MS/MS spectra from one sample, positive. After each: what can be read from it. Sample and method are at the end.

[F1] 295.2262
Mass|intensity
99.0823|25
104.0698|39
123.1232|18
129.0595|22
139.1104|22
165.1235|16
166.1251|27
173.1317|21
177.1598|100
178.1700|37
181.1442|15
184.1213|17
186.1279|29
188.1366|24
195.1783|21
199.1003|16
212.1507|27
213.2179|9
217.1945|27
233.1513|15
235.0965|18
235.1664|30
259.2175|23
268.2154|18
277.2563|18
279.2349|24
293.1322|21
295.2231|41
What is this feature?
Ion formula probably C18H31O3+. Much of the strong signal is not assigned to this ion. Retention time: 4.9 min.

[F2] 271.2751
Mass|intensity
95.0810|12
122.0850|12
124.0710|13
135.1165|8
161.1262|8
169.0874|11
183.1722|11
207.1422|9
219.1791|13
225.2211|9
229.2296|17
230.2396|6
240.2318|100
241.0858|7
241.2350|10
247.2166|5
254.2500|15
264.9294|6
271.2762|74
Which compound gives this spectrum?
Tentatively putrescine-C12:0, CCCCCCCCCCCC(=O)NCCCCN or a related isomer (C16H34N2O, [M+H]+). Retention time: 4.9 min.

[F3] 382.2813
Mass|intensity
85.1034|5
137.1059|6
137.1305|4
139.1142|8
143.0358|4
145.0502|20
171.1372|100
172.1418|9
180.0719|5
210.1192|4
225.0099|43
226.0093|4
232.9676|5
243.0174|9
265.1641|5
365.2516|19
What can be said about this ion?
Likely formula C18H36O7 ([M+NH4]+, ion C18H40NO7+). A better scan would help confirm this. Retention time: 4.9 min.
Peaks: 145.0502 C6H9O4+ | 171.1372 C10H19O2+ | 265.1641 C12H25O6+ loss of C6H15NO | 365.2516 C18H37O7+ loss of NH3
Possible structures for C18H36O7 [M+NH4]+ (probability): CCCCCCCC(=O)OCCOCCOCCOCCOCCO: 0.38 | none of these: 0.62

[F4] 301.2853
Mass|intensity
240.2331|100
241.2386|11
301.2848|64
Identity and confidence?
[M+H]+ of C17H36N2O2; probably lauramidopropyl dimethylamine oxide, CCCCCCCCCCCC(=O)NCCC[N+](C)(C)[O-] or a near isomer. Likely class: Fatty Acyls. Retention time: 4.9 min.
Peaks: 240.2331 C15H30NO+ loss of C2H7NO | 301.2848 C17H37N2O2+ (precursor)
Possible structures for C17H36N2O2 [M+H]+ (probability): lauramidopropyl dimethylamine oxide, CCCCCCCCCCCC(=O)NCCC[N+](C)(C)[O-]: 0.76 | none of these: 0.24

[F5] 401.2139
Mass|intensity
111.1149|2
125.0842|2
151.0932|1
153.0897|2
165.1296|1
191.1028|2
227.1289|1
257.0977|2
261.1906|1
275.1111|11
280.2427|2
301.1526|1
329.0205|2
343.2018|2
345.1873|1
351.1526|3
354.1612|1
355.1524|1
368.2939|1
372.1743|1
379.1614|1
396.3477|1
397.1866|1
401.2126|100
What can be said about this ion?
Likely formula C18H34O8 ([M+Na]+, ion C18H34NaO8+). A better scan would help confirm this. Retention time: 4.9 min.
Peaks: 191.1028 C10H16NaO2+ | 227.1289 C12H19O4+ loss of C6H15NaO4 | 257.0977 C10H18NaO6+ loss of C8H16O2 | 401.2126 C18H34NaO8+ (precursor)
Possible structures for C18H34O8 [M+Na]+ (probability): CCCCCCCC(=O)OCCOCCOCCOCCOCC(=O)O: 0.41 | CCCCC(CC)C(=O)OCCOCCOCCOCCOCC(=O)O: 0.17 | none of these: 0.42

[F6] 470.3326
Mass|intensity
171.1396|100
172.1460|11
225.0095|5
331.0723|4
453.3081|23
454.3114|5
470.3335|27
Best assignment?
Ion formula probably C22H48NO9+. Another ion of the same compound would help confirm this. Retention time: 4.9 min.

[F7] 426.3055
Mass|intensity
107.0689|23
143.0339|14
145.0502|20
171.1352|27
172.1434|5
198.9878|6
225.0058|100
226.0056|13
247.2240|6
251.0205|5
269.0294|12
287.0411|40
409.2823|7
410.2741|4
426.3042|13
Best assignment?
Ion formula C20H44NO8+; adduct and structure open. A better scan would help confirm this. Retention time: 4.9 min.

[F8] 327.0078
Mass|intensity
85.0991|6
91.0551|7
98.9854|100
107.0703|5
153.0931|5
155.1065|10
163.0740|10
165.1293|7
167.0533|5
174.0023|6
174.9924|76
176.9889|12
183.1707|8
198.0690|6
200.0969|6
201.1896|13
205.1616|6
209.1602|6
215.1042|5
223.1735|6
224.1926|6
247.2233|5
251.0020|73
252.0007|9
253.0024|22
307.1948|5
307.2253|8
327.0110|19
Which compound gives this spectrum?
Ion formula C9H19Cl3O4P+; adduct and structure open. Retention time: 5.0 min.

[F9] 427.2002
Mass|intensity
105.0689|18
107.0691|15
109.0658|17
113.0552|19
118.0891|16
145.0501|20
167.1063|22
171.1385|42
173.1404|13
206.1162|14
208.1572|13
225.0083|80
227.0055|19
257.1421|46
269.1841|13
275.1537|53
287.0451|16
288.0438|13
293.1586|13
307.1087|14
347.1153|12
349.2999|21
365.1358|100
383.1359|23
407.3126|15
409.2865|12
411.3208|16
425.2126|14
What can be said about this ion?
Ion formula probably C18H35O9S+. A better scan would help confirm this. Retention time: 5.0 min.

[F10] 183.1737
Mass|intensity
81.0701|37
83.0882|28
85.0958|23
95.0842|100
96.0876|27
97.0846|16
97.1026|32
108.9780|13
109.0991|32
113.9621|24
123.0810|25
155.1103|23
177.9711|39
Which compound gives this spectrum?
Likely formula C12H22O ([M+H]+, ion C12H23O+). Retention time: 5.0 min.

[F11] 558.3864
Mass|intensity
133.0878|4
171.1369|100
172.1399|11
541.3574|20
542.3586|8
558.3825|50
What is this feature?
Likely CCCCCCCC(=O)OCCOCCOCCOCCOCCOCCOCCOCCOCCO (C26H52O11, [M+NH4]+). Likely class: Fatty Acyls. Retention time: 5.0 min.
Peaks: 171.1369 C10H19O2+ (piece *CCOC(=O)CCCCCCC) | 541.3574 C26H53O11+ loss of NH3 | 558.3825 C26H56NO11+ (precursor)
Possible structures for C26H52O11 [M+NH4]+ (probability): CCCCCCCC(=O)OCCOCCOCCOCCOCCOCCOCCOCCOCCO: 0.73 | CCCCC(CC)C(=O)OCCOCCOCCOCCOCCOCCOCCOCCOCCO: 0.05 | none of these: 0.22

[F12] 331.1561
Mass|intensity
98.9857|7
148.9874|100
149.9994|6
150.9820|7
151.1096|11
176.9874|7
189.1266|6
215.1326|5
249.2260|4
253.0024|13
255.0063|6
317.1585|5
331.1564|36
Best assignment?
Ion formula probably C14H28NaO5S+. A better scan would help confirm this. Retention time: 5.0 min.
Peaks: 148.9874 C2H6NaO4S+ loss of C12H22O | 151.1096 C8H16NaO+ loss of C6H12O4S | 189.1266 C13H17O+ loss of CH11NaO4S | 331.1564 C14H28NaO5S+ (precursor)
Possible structures for C14H28O5S [M+Na]+ (probability): 2-dodecanoyloxyethanesulfonic acid, CCCCCCCCCCCC(=O)OCCS(=O)(=O)O: 0.29 | none of these: 0.71

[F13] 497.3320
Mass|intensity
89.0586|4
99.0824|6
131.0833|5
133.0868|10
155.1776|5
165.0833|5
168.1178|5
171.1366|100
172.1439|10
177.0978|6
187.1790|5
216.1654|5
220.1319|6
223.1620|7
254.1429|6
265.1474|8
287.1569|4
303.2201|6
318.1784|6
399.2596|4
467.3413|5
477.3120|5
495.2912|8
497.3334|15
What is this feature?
Likely formula C24H48O10 ([M+H]+, ion C24H49O10+). A better scan would help confirm this. Retention time: 5.0 min.
Peaks: 89.0586 C4H9O2+ | 133.0868 C6H13O3+ | 171.1366 C10H19O2+ | 399.2596 C18H39O9+ loss of C6H10O | 497.3334 C24H49O10+ (precursor)
Possible structures for C24H48O10 [M+H]+ (probability): CCCCCCCC(=O)OCCOCCOCCOCCOCCOCCOCCOCCO: 0.32 | CCCCC(CC)C(=O)OCCOCCOCCOCCOCCOCCOCCOCCO: 0.06 | none of these: 0.62

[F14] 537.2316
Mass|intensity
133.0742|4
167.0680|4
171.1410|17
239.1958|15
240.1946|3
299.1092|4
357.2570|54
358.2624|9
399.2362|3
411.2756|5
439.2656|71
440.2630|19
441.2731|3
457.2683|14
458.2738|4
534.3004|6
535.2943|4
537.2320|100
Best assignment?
Ion formula probably C22H42NaO11S+. A better scan would help confirm this. Retention time: 5.0 min.
Peaks: 167.0680 C7H12NaO3+ | 239.1958 C13H28NaO2+ | 299.1092 C12H20NaO7+ | 439.2656 C22H40NaO7+ loss of H2O4S | 537.2320 C22H42NaO11S+ (precursor)
Possible structures for C22H42O11S [M+Na]+ (probability): CCCCCCCCCCOCCOCCOCCOCCOC(=O)CC(C(=O)O)S(=O)(=O)O (in silico): 0.06 | CCCCCCCCCCOCCOCCOCCOCCOC(=O)C(CC(=O)O)S(=O)(=O)O (in silico): 0.04 | O=C(CC(C(=O)O)S(=O)(=O)O)OCCCCCCCCCCCCOCCOCCOCCO: 0.03 | none of these: 0.87

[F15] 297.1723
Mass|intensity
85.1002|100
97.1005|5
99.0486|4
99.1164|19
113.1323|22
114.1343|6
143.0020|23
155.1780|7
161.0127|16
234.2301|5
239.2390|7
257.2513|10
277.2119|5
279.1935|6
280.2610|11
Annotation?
Fragments with one fitting formula: 155.1780 C11H23+, 113.1323 C8H17+, 99.1164 C7H15+, 85.1002 C6H13+. No confident formula. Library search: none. Retention time: 5.0 min.

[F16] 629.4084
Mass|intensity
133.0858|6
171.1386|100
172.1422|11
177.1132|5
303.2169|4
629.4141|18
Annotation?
[M+H]+ of C30H60O13; best candidate, uncertain: CCCCCCCC(=O)OCCOCCOCCOCCOCCOCCOCCOCCOCCOCCOCCO. Likely class: Fatty Acyls. Retention time: 5.0 min.
Peaks: 133.0858 C6H13O3+ | 171.1386 C10H19O2+ | 177.1132 C8H17O4+ | 303.2169 C16H31O5+ | 629.4141 C30H61O13+ (precursor)
Possible structures for C30H60O13 [M+H]+ (probability): CCCCCCCC(=O)OCCOCCOCCOCCOCCOCCOCCOCCOCCOCCOCCO: 0.68 | CCCCC(CC)C(=O)OCCOCCOCCOCCOCCOCCOCCOCCOCCOCCOCCO: 0.07 | none of these: 0.25

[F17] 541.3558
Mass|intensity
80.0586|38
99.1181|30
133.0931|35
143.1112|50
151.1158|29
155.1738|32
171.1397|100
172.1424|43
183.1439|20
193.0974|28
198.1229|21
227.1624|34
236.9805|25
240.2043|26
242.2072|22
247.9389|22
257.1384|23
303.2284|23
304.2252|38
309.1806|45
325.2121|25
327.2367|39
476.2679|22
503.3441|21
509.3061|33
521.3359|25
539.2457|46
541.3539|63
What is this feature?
Ion formula C26H53O11+; adduct and structure open. A better scan would help confirm this. Much of the strong signal is not assigned to this ion. Retention time: 5.0 min.

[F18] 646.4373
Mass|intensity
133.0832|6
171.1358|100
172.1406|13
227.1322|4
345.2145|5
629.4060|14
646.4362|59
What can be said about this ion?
Ion formula probably C30H64NO13+. Another ion of the same compound would help confirm this. Much of the strong signal is not assigned to this ion. Retention time: 5.0 min.

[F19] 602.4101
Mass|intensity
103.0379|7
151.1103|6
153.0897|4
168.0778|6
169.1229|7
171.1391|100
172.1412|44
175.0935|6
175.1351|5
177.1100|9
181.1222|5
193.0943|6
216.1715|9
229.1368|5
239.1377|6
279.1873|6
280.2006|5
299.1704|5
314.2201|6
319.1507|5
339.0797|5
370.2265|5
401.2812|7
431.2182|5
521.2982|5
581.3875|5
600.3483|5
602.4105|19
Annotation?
Ion formula probably C28H60NO12+. Retention time: 5.0 min.
Peaks: 103.0379 C4H7O3+ | 151.1103 C10H15O+ | 153.0897 C9H13O2+ | 169.1229 C10H17O2+ | 171.1391 C10H19O2+ | 181.1222 C11H17O2+ | 299.1704 C12H27O8+ | 602.4105 C28H60NO12+ (precursor)

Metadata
Species: Homo sapiens
MS platform: maXis
Preparation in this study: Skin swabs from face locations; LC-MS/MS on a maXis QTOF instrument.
This injection: time: day 14, 24 hours after use; material: facial skin swab; treatment: Colgate facial cleanser
Data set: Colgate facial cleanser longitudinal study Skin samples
Tags: Facial cleanser, skin, temporal
